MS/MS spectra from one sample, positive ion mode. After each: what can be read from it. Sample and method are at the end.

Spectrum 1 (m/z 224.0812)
120.0828 21; 172.0584 27; 179.0598 506 "C12H7N2+ (loss of CH3NO)"; 180.0572 62; 181.0737 25; 197.0694 34; 207.0543 999 "C13H7N2O+ (loss of NH3)"; 208.0569 95; 211.0822 46; 224.0804 756 "precursor"
Interpretation: Likely phenazine-1-carboxamide, NC(=O)c1cccc2nc3ccccc3nc12 (C13H9N3O, [M+H]+). Observed at 213 s.
Possible structures for C13H9N3O [M+H]+ (probability): phenazine-1-carboxamide, NC(=O)c1cccc2nc3ccccc3nc12, p=83%; not listed, p=17%

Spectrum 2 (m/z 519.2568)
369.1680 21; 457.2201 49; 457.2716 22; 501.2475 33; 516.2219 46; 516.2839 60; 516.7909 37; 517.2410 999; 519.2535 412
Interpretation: Best ion formula, uncertain: C26H40NaO9+. This ion alone may not settle the call. Observed at 211 s.

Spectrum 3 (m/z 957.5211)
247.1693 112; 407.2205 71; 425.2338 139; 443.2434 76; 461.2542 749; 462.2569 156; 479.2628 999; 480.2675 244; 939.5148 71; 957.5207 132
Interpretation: Best ion formula, uncertain: C52H77O16+. Observed at 225 s.

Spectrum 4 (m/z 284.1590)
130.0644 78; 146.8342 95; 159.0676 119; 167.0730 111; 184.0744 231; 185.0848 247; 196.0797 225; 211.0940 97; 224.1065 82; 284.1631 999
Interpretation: No confident formula. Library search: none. Observed at 302 s.

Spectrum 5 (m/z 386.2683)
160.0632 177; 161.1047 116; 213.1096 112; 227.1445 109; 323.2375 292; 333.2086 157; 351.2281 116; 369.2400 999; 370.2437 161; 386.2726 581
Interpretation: Mass differences fit NH3 to 369.2400. No confident formula. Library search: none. Observed at 255 s.

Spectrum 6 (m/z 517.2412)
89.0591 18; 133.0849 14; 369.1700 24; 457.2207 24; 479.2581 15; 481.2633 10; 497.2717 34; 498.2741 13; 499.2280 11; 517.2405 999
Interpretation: Best ion formula, uncertain: C26H38NaO9+. A better scan would help confirm this. Observed at 210 s.

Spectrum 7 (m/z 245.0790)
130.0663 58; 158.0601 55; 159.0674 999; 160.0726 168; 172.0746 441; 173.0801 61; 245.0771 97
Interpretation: Ranked ion formulas (unconfirmed): C9H14ClN4O2+, score 0.09. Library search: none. Observed at 280 s.

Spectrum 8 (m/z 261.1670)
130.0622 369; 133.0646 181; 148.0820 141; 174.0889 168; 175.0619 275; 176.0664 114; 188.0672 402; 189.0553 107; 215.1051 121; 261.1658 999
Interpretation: Best ion formula, uncertain: C16H22NO2+. What was isolated is the M+1 isotope of that ion. Observed at 505 s.

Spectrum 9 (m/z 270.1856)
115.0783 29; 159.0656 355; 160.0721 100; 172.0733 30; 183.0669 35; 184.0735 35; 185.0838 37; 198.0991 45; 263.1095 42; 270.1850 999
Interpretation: Best ion formula, uncertain: C18H24NO+. Observed at 291 s.

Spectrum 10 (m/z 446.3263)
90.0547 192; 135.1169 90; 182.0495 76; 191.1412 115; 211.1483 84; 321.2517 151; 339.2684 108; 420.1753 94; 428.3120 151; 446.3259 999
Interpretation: Tentatively Ala-DCA, CC(NC(=O)CCC(C)C1CCC2C3CCC4CC(O)CCC4(C)C3CC(O)C12C)C(=O)O or a related isomer (C27H45NO5, [M+H-H2O]+). Observed at 346 s.

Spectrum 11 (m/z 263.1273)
147.0454 47; 161.0583 223 "C10H9O2+ (loss of C5H10O2)"; 171.0801 68 "C12H11O+ (loss of C3H8O3)"; 191.0779 53; 203.1062 999 "C13H15O2+ (loss of C2H4O2)"; 204.1097 200; 206.0583 65; 221.1181 52; 245.1174 73; 263.1263 257 "precursor"
Interpretation: Ion C15H19O4+, likely [M+H]+ of C15H18O4; structure open. A better scan would help confirm this. Observed at 207 s.
Possible structures for C15H18O4 [M+H]+ (probability): COc1ccc2c(c1C)C(OC(C)=O)CC(C)C2=O, p=17%; COc1cc2c(cc1C)C(OC(C)=O)CC(C)C2=O, p=8%; not listed, p=75%

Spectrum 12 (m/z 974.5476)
425.2340 75 "C19H37O10+"; 461.2526 335 "C26H37O7+"; 462.2620 42 "C29H36NO4+"; 479.2638 467; 480.2664 119; 496.2889 219 "C26H42NO8+"; 497.2963 68; 501.2464 999 "C28H37O8+"; 502.2516 198; 737.3724 56 "C38H57O14+"
Interpretation: Best ion formula, uncertain: C52H80NO16+. This ion alone may not settle the call. Observed at 224 s.

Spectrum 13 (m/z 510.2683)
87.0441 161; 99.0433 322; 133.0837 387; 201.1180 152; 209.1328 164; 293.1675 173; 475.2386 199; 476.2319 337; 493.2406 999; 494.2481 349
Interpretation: Mass differences fit NH3 to 493.2406. Small ions: 87.0441 C4H7O2+. No confident formula. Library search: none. Observed at 204 s.

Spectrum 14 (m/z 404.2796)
125.0958 334 "C8H13O+"; 135.0789 116 "C9H11O+"; 245.1534 220 "C16H21O2+ (loss of C8H17NO2)"; 333.2267 120 "C20H31NO3+•"; 351.2335 529; 369.2408 768 "C24H33O3+ (loss of H2O + NH3)"; 370.2470 205; 386.2686 819 "C24H36NO3+ (loss of H2O)"; 387.2570 194; 404.2787 999 "precursor"
Interpretation: Best ion formula, uncertain: C24H38NO4+. Observed at 220 s.

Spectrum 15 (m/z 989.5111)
175.1478 66 "C13H19+"; 247.1327 188 "C15H19O3+"; 371.2215 88; 381.2045 52; 459.2367 55; 477.2473 696; 478.2516 188; 495.2591 999; 496.2628 263; 989.5135 81 "precursor"
Interpretation: Best ion formula, uncertain: C54H69N8O10+. This ion alone may not settle the call. Observed at 208 s.

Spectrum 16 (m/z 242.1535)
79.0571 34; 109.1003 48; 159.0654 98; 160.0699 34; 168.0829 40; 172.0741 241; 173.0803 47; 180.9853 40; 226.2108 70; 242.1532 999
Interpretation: The ion is C16H20NO+. Observed at 254 s.

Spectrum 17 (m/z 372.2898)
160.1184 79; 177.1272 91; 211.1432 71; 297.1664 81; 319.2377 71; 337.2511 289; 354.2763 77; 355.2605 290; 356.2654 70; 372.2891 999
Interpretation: The ion is C24H38NO2+. Observed at 271 s.

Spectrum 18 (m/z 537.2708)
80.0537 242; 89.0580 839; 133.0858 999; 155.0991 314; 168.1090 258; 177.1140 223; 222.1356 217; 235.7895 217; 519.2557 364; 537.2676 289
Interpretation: Small ions: 133.0858 C6H13O3+. Possible markers: 133.0858 (polyethylene glycol unit). No confident formula. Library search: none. Observed at 229 s.

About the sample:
Species: Homo sapiens
Acquired on: maXis
Study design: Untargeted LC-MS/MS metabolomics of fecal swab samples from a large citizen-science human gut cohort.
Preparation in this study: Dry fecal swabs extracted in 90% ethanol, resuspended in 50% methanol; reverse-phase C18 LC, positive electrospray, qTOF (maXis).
Material: feces
Extract: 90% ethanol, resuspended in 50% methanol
Clinical group: healthy
Study: AmericanGut3K dataset
